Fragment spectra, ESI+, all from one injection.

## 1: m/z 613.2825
462.267 1.000, 126.022 0.762 C2H8NO3S+, 337.253 0.680, 319.242 0.364, 480.278 0.355, 463.271 0.325, 227.143 0.236 C16H19O+, 209.133 0.231, 208.064 0.201 C7H14NO4S+, 338.256 0.165, 498.288 0.157, 227.180 0.122 C17H23+, 213.164 0.121 C16H21+, 159.117 0.116 C12H15+, 199.149 0.108 C15H19+, 481.281 0.089, 211.149 0.070 C16H19+, 95.086 0.063 C7H11+, 241.195 0.060 C18H25+, 185.133 0.059 C14H17+, 161.133 0.057 C12H17+, 107.086 0.056 C8H11+, 320.246 0.056, 123.081 0.056, 85.065 0.055 C5H9O+, 145.102 0.054 C11H13+, 147.117 0.049 C11H15+, 464.268 0.047 C22H42NO7S+
-> The ion is C26H49N2O10S2+. Confidence 0.99. Eluted at 196 s.

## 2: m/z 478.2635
97.065 1.000 C6H9O+, 123.081 0.653, 115.076 0.508 C6H11O2+, 101.060 0.463 C5H9O2+, 169.086 0.437 C9H13O3+, 126.022 0.384 C2H8NO3S+, 109.065 0.334 C7H9O+, 99.044 0.326 C5H7O2+, 303.196 0.274 C19H27O3+, 113.060 0.261 C6H9O2+, 137.096 0.236, 95.086 0.235 C7H11+, 111.081 0.210 C7H11O+, 139.076 0.209 C8H11O2+, 141.091 0.158 C8H13O2+, 121.101 0.153, 155.107 0.151 C9H15O2+, 335.237 0.146 C24H31O+, 93.070 0.137 C7H9+, 159.117 0.137 C12H15+, 111.044 0.135 C6H7O2+, 125.060 0.135 C7H9O2+, 95.049 0.127 C6H7O+, 109.101 0.118 C8H13+, 127.076 0.116 C7H11O2+, 107.086 0.111 C8H11+, 153.091 0.111 C9H13O2+, 183.102 0.106 C10H15O3+
-> Likely CC(CCC(=O)NCCS(=O)(=O)O)C1CCC2C3C(O)CC4CC(=O)CCC4(C)C3CC(O)C12C or a close isomer (C26H43NO7S, [M+H-2H2O]+). This scan alone may not settle the call. Confidence 0.74. Eluted at 192 s.

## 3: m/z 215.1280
181.123 1.000, 97.065 0.957 C6H9O+, 123.081 0.765, 99.044 0.634 C5H7O2+, 121.101 0.356, 163.112 0.302, 111.081 0.245 C7H11O+, 95.086 0.223 C7H11+, 199.133 0.206, 179.107 0.195 C11H15O2+ loss of 2 H2O, 151.112 0.177 C10H15O+ loss of CH2O2 + H2O, 135.117 0.171 C10H15+ loss of CH4O4, 69.070 0.170 C5H9+, 69.034 0.152 C4H5O+, 109.101 0.143 C8H13+, 57.034 0.131 C3H5O+, 153.128 0.129 C10H17O+ loss of CH2O3, 59.050 0.119 C3H7O+, 55.055 0.115 C4H7+, 101.060 0.104 C5H9O2+, 137.096 0.104, 79.054 0.086 C6H7+, 139.112 0.084 C9H15O+ loss of C2H4O3, 107.086 0.082 C8H11+, 115.076 0.078 C6H11O2+, 141.091 0.064 C8H13O2+ loss of C3H6O2, 98.068 0.062, 73.065 0.061 C4H9O+
-> The ion is C11H19O4+. Confidence 0.93. Eluted at 188 s.

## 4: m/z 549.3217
335.237 1.000, 126.022 0.828 C2H8NO3S+, 460.252 0.679 C26H38NO4S+ loss of H11NO4, 275.164 0.624 C17H23O3+, 229.159 0.504 C16H21O+, 317.227 0.447 C16H33N2O2S+, 478.263 0.266 C26H40NO5S+ loss of H9NO3, 336.240 0.256, 227.143 0.240 C16H19O+, 209.133 0.232, 208.064 0.190 C7H14NO4S+, 235.148 0.183, 461.255 0.183, 253.159 0.183, 157.101 0.161 C12H13+, 211.149 0.141 C16H19+, 318.230 0.132, 199.149 0.122 C15H19+, 225.164 0.122 C17H21+, 159.117 0.121 C12H15+, 353.248 0.105, 357.137 0.105, 197.133 0.100 C15H17+, 223.148 0.096, 276.168 0.090, 85.065 0.086 C5H9O+, 95.086 0.086 C7H11+, 496.273 0.083 C26H42NO6S+ loss of 2 H2O + NH3
-> Ion formula probably C26H49N2O8S+. This scan alone may not settle the call. Confidence 0.76. Eluted at 180 s.

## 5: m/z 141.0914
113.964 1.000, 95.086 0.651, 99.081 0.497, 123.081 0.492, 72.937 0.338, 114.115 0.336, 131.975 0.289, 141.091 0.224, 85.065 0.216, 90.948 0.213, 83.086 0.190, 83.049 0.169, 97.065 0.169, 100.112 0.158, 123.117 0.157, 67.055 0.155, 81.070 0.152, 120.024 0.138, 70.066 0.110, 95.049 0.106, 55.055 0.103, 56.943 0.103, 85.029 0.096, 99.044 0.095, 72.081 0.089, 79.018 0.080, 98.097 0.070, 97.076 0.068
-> Precursor loses C2H2O to 99.081, CH2O2 to 95.086, C2H6O to 95.049, C2H4O2 to 81.070. Fragments with one fitting formula: 99.081 C6H11O+, 99.044 C5H7O2+, 97.076 C5H9N2+, 97.065 C6H9O+, 95.086 C7H11+, 95.049 C6H7O+, 85.065 C5H9O+, 85.029 C4H5O2+, 83.086 C6H11+, 83.049 C5H7O+, 81.070 C6H9+, 72.081 C4H10N+, 70.066 C4H8N+, 67.055 C5H7+, 55.055 C4H7+. Eluted at 191 s.

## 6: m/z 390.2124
169.086 1.000 C9H13O3+, 109.065 0.503 C7H9O+, 149.024 0.493 C8H5O3+, 123.081 0.405, 113.060 0.384 C6H9O2+, 97.065 0.368 C6H9O+, 101.060 0.303 C5H9O2+, 111.081 0.293 C7H11O+, 99.044 0.246 C5H7O2+, 121.101 0.169, 153.091 0.158 C9H13O2+, 111.044 0.157 C6H7O2+, 171.102 0.152 C9H15O3+, 115.076 0.147 C6H11O2+, 95.086 0.140 C7H11+, 125.096 0.137 C8H13O+, 125.060 0.108 C7H9O2+, 127.076 0.105 C7H11O2+, 170.089 0.104, 137.097 0.097, 141.091 0.096 C8H13O2+, 107.086 0.081 C8H11+, 81.070 0.078 C6H9+, 211.133 0.075 C12H19O3+, 139.076 0.074 C8H11O2+, 71.086 0.074 C5H11+, 109.101 0.069 C8H13+, 93.070 0.067 C7H9+
-> Likely formula C18H28O8 ([M+NH4]+, ion C18H32NO8+). Confidence 0.85. Eluted at 190 s.

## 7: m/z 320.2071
97.065 1.000 C6H9O+, 125.060 0.410 C7H9O2+, 99.044 0.329 C5H7O2+, 183.102 0.326, 123.081 0.313, 115.076 0.303 C6H11O2+, 113.060 0.290 C6H9O2+, 101.060 0.273 C5H9O2+, 241.144 0.212 C13H21O4+ loss of C2H9NO2, 109.065 0.175 C7H9O+, 143.071 0.161 C7H11O3+, 165.091 0.155 C10H13O2+, 95.086 0.149 C7H11+, 111.044 0.147 C6H7O2+, 111.081 0.132 C7H11O+, 85.029 0.127 C4H5O2+, 121.101 0.123, 169.086 0.106 C9H13O3+, 59.050 0.102 C3H7O+, 57.034 0.096 C3H5O+, 127.076 0.082 C7H11O2+, 137.096 0.081, 81.070 0.078 C6H9+, 71.049 0.072 C4H7O+, 139.076 0.070 C8H11O2+, 83.049 0.069 C5H7O+, 99.081 0.068 C6H11O+, 157.086 0.067 C8H13O3+
-> Likely formula C15H26O6 ([M+NH4]+, ion C15H30NO6+). Confidence 0.80. Eluted at 187 s.

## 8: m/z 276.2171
195.139 1.000 C12H19O2+ loss of C2H11NO2, 177.128 0.241 C12H17O+ loss of C2H13NO3, 113.060 0.207 C6H9O2+, 213.149 0.184 C12H21O3+ loss of C2H9NO, 223.133 0.162, 111.081 0.155 C7H11O+, 153.128 0.149, 97.065 0.148 C6H9O+, 196.142 0.143, 183.102 0.113, 127.076 0.107 C7H11O2+, 101.060 0.106 C5H9O2+, 149.133 0.104 C11H17+, 241.144 0.104, 115.076 0.098 C6H11O2+, 137.097 0.090, 121.102 0.082, 95.086 0.081 C7H11+, 99.081 0.081 C6H11O+, 99.044 0.081 C5H7O2+, 123.081 0.080, 73.065 0.079 C4H9O+, 59.050 0.074 C3H7O+, 83.086 0.068 C6H11+, 69.070 0.066 C5H9+, 125.133 0.064 C9H17+, 259.154 0.063, 153.091 0.057
-> Likely formula C14H26O4 ([M+NH4]+, ion C14H30NO4+). This scan alone may not settle the call. Confidence 0.73. Eluted at 193 s.

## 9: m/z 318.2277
97.065 1.000 C6H9O+, 99.044 0.411 C5H7O2+, 123.081 0.409, 95.086 0.402 C7H11+, 101.060 0.393 C5H9O2+, 113.060 0.283 C6H9O2+, 115.076 0.230 C6H11O2+, 109.065 0.215 C7H9O+, 109.101 0.189 C8H13+, 137.097 0.188, 125.060 0.185 C7H9O2+, 169.086 0.164 C9H13O3+, 111.081 0.144 C7H11O+, 111.044 0.121 C6H7O2+, 183.102 0.119, 127.076 0.111 C7H11O2+, 121.102 0.108, 157.086 0.100 C8H13O3+, 59.050 0.099 C3H7O+, 69.070 0.083 C5H9+, 99.081 0.081 C6H11O+, 283.154 0.077, 139.076 0.076 C8H11O2+, 165.091 0.076 C10H13O2+, 81.070 0.073 C6H9+, 107.086 0.073 C8H11+, 74.097 0.071, 155.107 0.068 C9H15O2+
-> Likely formula C16H28O5 ([M+NH4]+, ion C16H32NO5+). Confidence 0.86. Eluted at 189 s.

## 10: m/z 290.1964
97.065 1.000 C6H9O+, 113.060 0.823 C6H9O2+, 99.044 0.694 C5H7O2+, 95.086 0.495 C7H11+, 99.081 0.485 C6H11O+, 179.107 0.475 C11H15O2+, 123.081 0.465, 101.060 0.336 C5H9O2+, 85.029 0.327 C4H5O2+, 195.102 0.320 C11H15O3+ loss of C3H13NO2, 213.113 0.248 C11H17O4+ loss of C3H11NO, 111.081 0.226 C7H11O+, 177.091 0.216 C11H13O2+, 239.128 0.216, 57.034 0.209 C3H5O+, 109.101 0.203 C8H13+, 115.076 0.197 C6H11O2+, 139.076 0.187 C8H11O2+, 185.118 0.183 C10H17O3+, 149.096 0.183 C10H13O+, 255.159 0.179 C14H23O4+ loss of H2O + NH3, 127.076 0.165 C7H11O2+, 109.065 0.165 C7H9O+, 137.097 0.160, 167.107 0.158, 125.096 0.134 C8H13O+, 121.101 0.134, 55.055 0.132 C4H7+
-> Likely formula C14H24O5 ([M+NH4]+, ion C14H28NO5+). Confidence 0.88. Eluted at 195 s.

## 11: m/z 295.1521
123.042 1.000 C5H8NaO2+, 295.152 0.918 precursor, 181.084 0.643 C8H14NaO3+, 123.081 0.613, 97.065 0.350 C6H9O+, 137.057 0.257 C6H10NaO2+, 99.044 0.216 C5H7O2+, 237.110 0.207 C11H18NaO4+ loss of C3H6O, 109.065 0.205 C7H9O+, 101.060 0.199 C5H9O2+, 121.102 0.188, 113.060 0.185 C6H9O2+, 111.044 0.180 C6H7O2+, 125.060 0.179 C7H9O2+, 137.097 0.165, 109.101 0.153 C8H13+, 111.081 0.153 C7H11O+, 139.076 0.149 C8H11O2+, 95.086 0.134 C7H11+, 179.107 0.125 C11H15O2+, 119.086 0.121 C9H11+, 169.086 0.115 C9H13O3+, 151.076 0.110 C9H11O2+, 195.100 0.103 C9H16NaO3+, 191.106 0.102 C12H15O2+, 261.149 0.099, 127.076 0.099 C7H11O2+, 107.086 0.098 C8H11+
-> Likely formula C14H24O5 ([M+Na]+, ion C14H24NaO5+). Confidence 0.76. Eluted at 192 s.

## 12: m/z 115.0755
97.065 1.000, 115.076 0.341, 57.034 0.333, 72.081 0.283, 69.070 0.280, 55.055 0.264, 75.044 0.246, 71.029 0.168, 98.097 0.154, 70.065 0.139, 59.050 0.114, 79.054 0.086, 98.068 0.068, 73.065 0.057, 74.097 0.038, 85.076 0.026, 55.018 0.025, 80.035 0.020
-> Precursor loses H2O to 97.065, CH2O2 to 69.070, C2H4O2 to 55.055. Fragments with one fitting formula: 97.065 C6H9O+, 75.044 C3H7O2+, 73.065 C4H9O+, 70.065 C4H8N+, 69.070 C5H9+, 59.050 C3H7O+, 57.034 C3H5O+, 55.055 C4H7+. Eluted at 183 s.

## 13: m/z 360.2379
97.065 1.000 C6H9O+, 123.081 0.879, 109.065 0.664 C7H9O+, 99.044 0.613 C5H7O2+, 115.076 0.500 C6H11O2+, 169.086 0.494 C9H13O3+, 101.060 0.492 C5H9O2+, 125.060 0.444 C7H9O2+, 113.060 0.418 C6H9O2+, 95.086 0.355 C7H11+, 111.081 0.354 C7H11O+, 139.076 0.346 C8H11O2+, 121.101 0.323, 137.097 0.312, 111.044 0.312 C6H7O2+, 85.029 0.235 C4H5O2+, 179.107 0.209 C11H15O2+, 99.081 0.201 C6H11O+, 109.101 0.197 C8H13+, 141.091 0.193 C8H13O2+, 125.096 0.192 C8H13O+, 107.086 0.192 C8H11+, 155.071 0.191 C8H11O3+, 153.091 0.188 C9H13O2+, 127.076 0.187 C7H11O2+, 83.049 0.185 C5H7O+, 81.070 0.177 C6H9+, 165.091 0.171 C10H13O2+
-> Likely formula C18H30O6 ([M+NH4]+, ion C18H34NO6+). Confidence 0.78. Eluted at 196 s.

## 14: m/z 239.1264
123.081 1.000, 121.101 0.640, 183.102 0.566 C10H15O3+ loss of CH5NaO, 163.112 0.271 C11H15O+ loss of H5NaO3, 165.089 0.241 C8H14NaO2+ loss of C3H6O2, 137.097 0.238, 97.065 0.221 C6H9O+, 119.086 0.201 C9H11+, 95.086 0.189 C7H11+, 181.086 0.159, 139.112 0.145 C9H15O+, 109.065 0.142 C7H9O+, 239.127 0.141 precursor, 159.117 0.134, 111.044 0.115 C6H7O2+, 103.039 0.111 C4H7O3+, 113.060 0.107 C6H9O2+, 123.044 0.106 C7H7O2+, 179.107 0.105 C11H15O2+ loss of H5NaO2, 101.060 0.092 C5H9O2+, 111.081 0.087 C7H11O+, 163.075 0.087, 85.029 0.086 C4H5O2+, 109.101 0.085 C8H13+, 135.081 0.085 C9H11O+, 93.070 0.084 C7H9+, 125.060 0.083 C7H9O2+, 99.044 0.083 C5H7O2+
-> Ion formula probably C11H20NaO4+. This scan alone may not settle the call. Confidence 0.72. Eluted at 185 s.

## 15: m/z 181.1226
123.081 1.000, 113.964 0.222, 121.101 0.172, 72.081 0.087, 95.086 0.084 C7H11+ loss of C4H6O2, 124.084 0.077, 131.975 0.062, 181.123 0.060 precursor, 123.117 0.055 C9H15+ loss of C2H2O2, 107.086 0.053 C8H11+ loss of C3H6O2, 141.959 0.050, 137.096 0.040, 159.969 0.038, 93.070 0.037, 139.076 0.036, 163.112 0.034, 139.112 0.029, 83.049 0.029, 135.117 0.027, 81.070 0.026, 135.081 0.026, 119.086 0.024, 97.065 0.023, 72.937 0.020
-> Likely formula C11H16O2 ([M+H]+, ion C11H17O2+). This scan alone may not settle the call. Confidence 0.75. Eluted at 188 s.

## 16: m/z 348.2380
97.065 1.000 C6H9O+, 113.060 0.965 C6H9O2+, 101.060 0.595 C5H9O2+, 123.081 0.590, 99.044 0.560 C5H7O2+, 111.081 0.433 C7H11O+, 115.076 0.383 C6H11O2+, 109.065 0.368 C7H9O+, 99.081 0.334 C6H11O+, 169.086 0.322 C9H13O3+, 127.076 0.322 C7H11O2+, 125.060 0.298 C7H9O2+, 95.086 0.234 C7H11+, 111.044 0.208 C6H7O2+, 121.101 0.207, 59.050 0.203 C3H7O+, 139.112 0.181 C9H15O+, 153.091 0.174 C9H13O2+, 85.029 0.174 C4H5O2+, 95.049 0.166 C6H7O+, 137.097 0.165, 125.096 0.163 C8H13O+, 83.049 0.162 C5H7O+, 348.238 0.159 precursor, 93.070 0.137 C7H9+, 57.034 0.136 C3H5O+, 81.070 0.136 C6H9+, 55.055 0.133 C4H7+
-> Ion formula probably C17H34NO6+. This scan alone may not settle the call. Confidence 0.79. Eluted at 194 s.

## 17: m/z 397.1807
234.149 1.000 C14H20NO2+, 97.065 0.324 C6H9O+, 235.152 0.210, 123.081 0.193, 267.121 0.180 C18H19S+, 99.044 0.178 C5H7O2+, 183.063 0.156, 101.060 0.147 C5H9O2+, 113.060 0.145 C6H9O2+, 397.183 0.126 precursor, 207.100 0.114, 209.079 0.103, 176.107 0.101 C11H14NO+, 95.086 0.098 C7H11+, 115.076 0.084 C6H11O2+, 111.081 0.081 C7H11O+, 109.065 0.074 C7H9O+, 192.139 0.073 C12H18NO+, 123.042 0.069, 59.050 0.066 C3H7O+, 181.084 0.065, 216.139 0.059 C14H18NO+, 195.100 0.059, 148.076 0.057 C9H10NO+, 137.097 0.055, 95.049 0.051 C6H7O+, 55.055 0.045 C4H7+, 71.049 0.045 C4H7O+
-> Ion formula probably C19H29N2O5S+. This scan alone may not settle the call. Confidence 0.63. Eluted at 182 s.

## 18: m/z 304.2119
169.086 1.000, 109.065 0.513 C7H9O+, 123.081 0.402, 97.065 0.317 C6H9O+, 99.044 0.275 C5H7O2+, 125.096 0.257 C8H13O+, 113.060 0.236 C6H9O2+, 121.101 0.189, 101.060 0.186 C5H9O2+, 111.081 0.186 C7H11O+, 115.076 0.174 C6H11O2+, 209.118 0.171 C12H17O3+ loss of C3H13NO2, 227.128 0.165 C12H19O4+ loss of C3H11NO, 167.107 0.162 C10H15O2+, 111.044 0.161 C6H7O2+, 127.076 0.150 C7H11O2+, 95.086 0.149 C7H11+, 107.086 0.143 C8H11+, 170.089 0.120, 123.117 0.105 C9H15+, 269.139 0.104, 163.112 0.103 C11H15O+, 109.101 0.095 C8H13+, 149.096 0.092 C10H13O+, 81.070 0.092 C6H9+, 135.081 0.091 C9H11O+, 99.081 0.090 C6H11O+, 191.107 0.089 C12H15O2+
-> Likely formula C15H26O5 ([M+NH4]+, ion C15H30NO5+). This scan alone may not settle the call. Confidence 0.78. Eluted at 187 s.

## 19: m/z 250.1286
133.050 1.000 C5H9O4+, 123.081 0.996, 101.060 0.785 C5H9O2+, 163.109 0.736, 59.050 0.657 C3H7O+, 97.065 0.612 C6H9O+, 55.018 0.595 C3H3O+, 99.044 0.523 C5H7O2+, 233.116 0.498, 111.044 0.497 C6H7O2+, 121.101 0.341, 209.118 0.332, 69.034 0.326 C4H5O+, 113.060 0.322 C6H9O2+, 71.050 0.313 C4H7O+, 109.065 0.293 C7H9O+, 139.076 0.289 C8H11O2+, 98.036 0.287, 167.107 0.283, 191.107 0.277, 205.121 0.273, 57.034 0.248 C3H5O+, 119.086 0.236 C9H11+, 153.055 0.232 C8H9O3+ loss of C2H11NO3, 149.096 0.223, 165.091 0.221, 145.101 0.220, 111.081 0.214 C7H11O+
-> Ion formula probably C10H20NO6+. Confidence 0.83. Eluted at 182 s.

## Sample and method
Source: Mus musculus
MS platform: Q Exactive
Treatment: mono-colonized with Bacteroides uniformis
Material: feces
Title: Mono-Colonized GF Reporter Mice
MassIVE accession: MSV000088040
